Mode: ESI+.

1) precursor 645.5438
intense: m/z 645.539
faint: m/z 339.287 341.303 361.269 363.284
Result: Best ion formula, uncertain: C39H74NaO5+. tR 779 s. CE 27.
Peak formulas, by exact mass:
  645.539 = C39H74NaO5+ (precursor)
  361.269 = C21H38NaO3+
  341.303 = C21H41O3+

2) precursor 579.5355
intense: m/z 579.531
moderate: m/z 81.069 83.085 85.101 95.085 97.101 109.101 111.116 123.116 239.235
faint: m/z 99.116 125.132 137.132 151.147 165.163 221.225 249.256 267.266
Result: Ion C37H71O4+, likely [M+H-H2O]+ of C37H72O5; structure open. Class: Glycerolipids. tR 776 s. CE 27.
Peak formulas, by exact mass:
  579.531 = C37H71O4+ (precursor)
  267.266 = C18H35O+
  249.256 = C18H33+
  239.235 = C16H31O+
  221.225 = C16H29+
  165.163 = C12H21+
  151.147 = C11H19+
  137.132 = C10H17+
  125.132 = C9H17+
  123.116 = C9H15+
  111.116 = C8H15+
  109.101 = C8H13+
  99.116 = C7H15+
  97.101 = C7H13+
  95.085 = C7H11+
  85.101 = C6H13+
  83.085 = C6H11+
  81.069 = C6H9+

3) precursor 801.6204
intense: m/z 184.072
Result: Best ion formula, uncertain: C45H87NO8P+. The spectrum may be mixed. tR 772 s. CE 27.

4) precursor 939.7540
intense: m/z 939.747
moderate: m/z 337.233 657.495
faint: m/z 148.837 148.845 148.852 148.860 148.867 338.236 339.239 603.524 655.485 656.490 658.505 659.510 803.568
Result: Best ion formula, uncertain: C57H104NaO8+. A better scan would help confirm this. tR 781 s. CE 27.

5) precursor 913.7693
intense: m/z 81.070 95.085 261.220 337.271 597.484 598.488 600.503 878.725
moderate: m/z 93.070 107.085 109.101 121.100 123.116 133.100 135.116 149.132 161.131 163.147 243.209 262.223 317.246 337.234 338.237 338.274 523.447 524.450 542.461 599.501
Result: Best ion formula, uncertain: C57H102NO7+. Class: Glycerolipids. What was isolated is the M+1 isotope of that ion. tR 781 s. CE 27.

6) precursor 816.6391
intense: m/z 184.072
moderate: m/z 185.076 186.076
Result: Probably PC 38:2, C46H88NO8P, as [M+H]+. What was isolated is the M+2 isotope of that ion. tR 783 s. CE 27.

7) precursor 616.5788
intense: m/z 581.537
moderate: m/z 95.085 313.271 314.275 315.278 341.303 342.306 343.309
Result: Best ion formula, uncertain: C37H76NO5+. What was isolated is the M+2 isotope of that ion. tR 781 s. CE 27.

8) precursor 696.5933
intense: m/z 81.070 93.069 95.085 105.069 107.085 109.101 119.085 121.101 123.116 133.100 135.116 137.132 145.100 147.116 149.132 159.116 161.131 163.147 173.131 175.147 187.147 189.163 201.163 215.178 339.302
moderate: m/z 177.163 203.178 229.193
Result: Tentative formulas, best first: C45H78NO4+ (100% of fragment height). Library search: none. tR 774 s. CE 27.

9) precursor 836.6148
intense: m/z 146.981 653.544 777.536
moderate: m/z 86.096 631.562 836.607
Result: Probably PC 38:2, C46H88NO8P, as [M+Na]+. Another ion of the same compound would help confirm this. tR 783 s. CE 27.
Peak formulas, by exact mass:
  836.607 = C46H88NNaO8P+ (precursor)
  777.536 = C43H79NaO8P+
  146.981 = C2H5NaO4P+
  86.096 = C5H12N+

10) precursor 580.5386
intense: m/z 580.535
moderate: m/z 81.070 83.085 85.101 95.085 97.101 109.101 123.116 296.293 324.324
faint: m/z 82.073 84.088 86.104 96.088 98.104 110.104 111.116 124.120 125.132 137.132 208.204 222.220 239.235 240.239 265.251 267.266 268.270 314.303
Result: Best ion formula, uncertain: C37H71O4+. tR 782 s. CE 27.

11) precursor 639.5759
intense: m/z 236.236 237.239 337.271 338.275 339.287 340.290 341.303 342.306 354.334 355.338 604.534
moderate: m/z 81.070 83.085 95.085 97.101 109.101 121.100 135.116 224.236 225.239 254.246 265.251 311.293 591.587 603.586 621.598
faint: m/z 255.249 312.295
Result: Ion formula C39H76NO5+; adduct and structure open. Class: Glycerolipids. What was isolated is the M+1 isotope of that ion. tR 781 s. CE 27.

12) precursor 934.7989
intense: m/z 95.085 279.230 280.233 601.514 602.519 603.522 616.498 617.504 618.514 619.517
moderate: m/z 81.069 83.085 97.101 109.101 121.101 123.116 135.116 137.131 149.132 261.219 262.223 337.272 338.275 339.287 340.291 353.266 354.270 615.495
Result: Best ion formula, uncertain: C57H106NO8+. tR 779 s. CE 27.

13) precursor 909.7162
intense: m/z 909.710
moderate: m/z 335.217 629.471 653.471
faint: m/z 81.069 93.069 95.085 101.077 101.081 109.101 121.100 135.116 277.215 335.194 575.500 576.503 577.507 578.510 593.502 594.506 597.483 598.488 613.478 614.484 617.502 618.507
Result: Best ion formula, uncertain: C55H98NaO8+. tR 781 s. CE 27.
Peak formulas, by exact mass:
  909.710 = C55H98NaO8+ (precursor)
  653.471 = C39H66NaO6+
  335.194 = C21H28NaO2+
  135.116 = C10H15+
  121.100 = C9H13+
  109.101 = C8H13+
  95.085 = C7H11+
  93.069 = C7H9+
  81.069 = C6H9+

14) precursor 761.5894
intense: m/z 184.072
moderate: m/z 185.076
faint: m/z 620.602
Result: Probably PC 34:1, C42H82NO8P, as [M+H]+. What was isolated is the M+1 isotope of that ion. The spectrum may be mixed. tR 779 s. CE 27.

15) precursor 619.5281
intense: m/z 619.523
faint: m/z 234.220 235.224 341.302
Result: Ion formula C37H72NaO5+; adduct and structure open. Another ion of the same compound would help confirm this. tR 775 s. CE 27.

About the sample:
Source: Helicoverpa armigera
Acquired on: Thermo Fusion Tribrid Orbitrap
Method: positive mode
Material: whole larvae
Treatment: artificial diet (control)
Medium: artificial diet
Time: mid response (12-24 h)
Run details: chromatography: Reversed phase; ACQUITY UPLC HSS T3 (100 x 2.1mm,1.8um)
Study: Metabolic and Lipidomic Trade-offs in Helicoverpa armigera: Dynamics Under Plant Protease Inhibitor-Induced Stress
